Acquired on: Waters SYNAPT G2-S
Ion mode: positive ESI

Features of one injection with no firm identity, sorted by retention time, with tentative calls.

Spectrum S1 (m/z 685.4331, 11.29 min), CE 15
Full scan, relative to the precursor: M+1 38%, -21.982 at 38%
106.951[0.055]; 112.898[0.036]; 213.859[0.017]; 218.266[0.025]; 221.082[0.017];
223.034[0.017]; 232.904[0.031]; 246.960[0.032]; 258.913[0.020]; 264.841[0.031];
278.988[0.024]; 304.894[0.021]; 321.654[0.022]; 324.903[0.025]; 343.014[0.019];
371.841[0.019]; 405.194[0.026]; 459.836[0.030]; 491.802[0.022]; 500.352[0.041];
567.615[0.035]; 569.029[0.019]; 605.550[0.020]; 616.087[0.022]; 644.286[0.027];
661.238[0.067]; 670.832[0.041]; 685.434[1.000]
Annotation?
The ion is C42H63NaO4P+. Another ion of the same compound would help confirm this.

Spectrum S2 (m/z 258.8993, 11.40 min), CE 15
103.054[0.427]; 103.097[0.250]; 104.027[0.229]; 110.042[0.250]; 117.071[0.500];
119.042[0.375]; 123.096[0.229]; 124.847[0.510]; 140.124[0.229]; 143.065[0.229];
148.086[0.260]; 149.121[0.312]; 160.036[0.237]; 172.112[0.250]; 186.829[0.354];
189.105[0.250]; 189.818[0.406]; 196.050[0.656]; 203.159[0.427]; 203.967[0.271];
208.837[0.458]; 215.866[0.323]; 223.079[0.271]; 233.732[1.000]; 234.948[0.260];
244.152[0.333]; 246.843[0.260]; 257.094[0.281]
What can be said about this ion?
No annotation.

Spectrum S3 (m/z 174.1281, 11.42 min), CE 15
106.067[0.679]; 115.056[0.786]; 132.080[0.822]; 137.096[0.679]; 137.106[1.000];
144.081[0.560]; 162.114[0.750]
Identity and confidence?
Tentative composition C12H16N+. The spectrum may be mixed.
Chance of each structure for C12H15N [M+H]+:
0.12 4-(2-methyl-2-prop-1-en-2-ylcyclopropyl)pyridine, C=C(C)C1(C)CC1c1ccncc1
0.04 3,5-dicyclopropylaniline, Nc1cc(C2CC2)cc(C2CC2)c1
0.84 not listed
Peak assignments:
144.081 C10H10N+ loss of C2H6
132.080 C9H10N+ loss of C3H6
115.056 C9H7+ loss of C3H9N
106.067 C7H8N+ loss of C5H8

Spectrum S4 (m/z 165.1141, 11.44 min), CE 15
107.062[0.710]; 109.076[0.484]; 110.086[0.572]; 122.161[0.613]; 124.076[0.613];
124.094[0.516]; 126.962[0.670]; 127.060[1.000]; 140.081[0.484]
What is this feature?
Tentative composition C8H13N4+. This scan alone may not settle the call. The spectrum may be mixed.

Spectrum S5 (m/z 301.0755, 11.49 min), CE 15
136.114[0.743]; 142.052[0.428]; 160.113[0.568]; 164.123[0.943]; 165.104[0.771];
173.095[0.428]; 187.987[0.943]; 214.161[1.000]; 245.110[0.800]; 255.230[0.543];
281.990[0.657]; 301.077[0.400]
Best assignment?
The ion is C18H15NaOP+. Another ion of the same compound would help confirm this. Much of the strong signal is not assigned to this ion. The spectrum may be mixed.

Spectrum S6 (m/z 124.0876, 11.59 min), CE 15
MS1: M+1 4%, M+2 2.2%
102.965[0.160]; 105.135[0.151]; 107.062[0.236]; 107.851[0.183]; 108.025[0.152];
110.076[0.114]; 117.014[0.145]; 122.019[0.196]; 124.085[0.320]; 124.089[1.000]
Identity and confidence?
Tentative composition C6H10N3+. This scan alone may not settle the call.

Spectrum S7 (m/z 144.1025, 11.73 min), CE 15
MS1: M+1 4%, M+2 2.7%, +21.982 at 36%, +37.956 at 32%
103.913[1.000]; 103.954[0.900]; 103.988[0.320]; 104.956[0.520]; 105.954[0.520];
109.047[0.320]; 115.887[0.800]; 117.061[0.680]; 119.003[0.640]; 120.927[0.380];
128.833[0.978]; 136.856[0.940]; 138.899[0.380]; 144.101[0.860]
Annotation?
Tentative composition C7H14NO2+. This scan alone may not settle the call. Much of the strong signal is not assigned to this ion.

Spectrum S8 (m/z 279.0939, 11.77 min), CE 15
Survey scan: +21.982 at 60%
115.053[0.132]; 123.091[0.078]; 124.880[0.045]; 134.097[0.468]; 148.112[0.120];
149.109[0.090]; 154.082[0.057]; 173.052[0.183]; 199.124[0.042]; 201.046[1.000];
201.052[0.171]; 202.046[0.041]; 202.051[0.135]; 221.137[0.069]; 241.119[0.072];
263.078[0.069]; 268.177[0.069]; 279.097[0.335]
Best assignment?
Likely Triphenylphosphine oxide, O=P(c1ccccc1)(c1ccccc1)c1ccccc1 (C18H15OP, [M+H]+). Likely class: Benzene and substituted derivatives.
Chance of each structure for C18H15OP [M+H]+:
0.84 Triphenylphosphine oxide, O=P(c1ccccc1)(c1ccccc1)c1ccccc1
0.16 not listed
Peak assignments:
201.046 C12H10OP+ (*P(=O)(c1ccccc1)c1ccccc1)
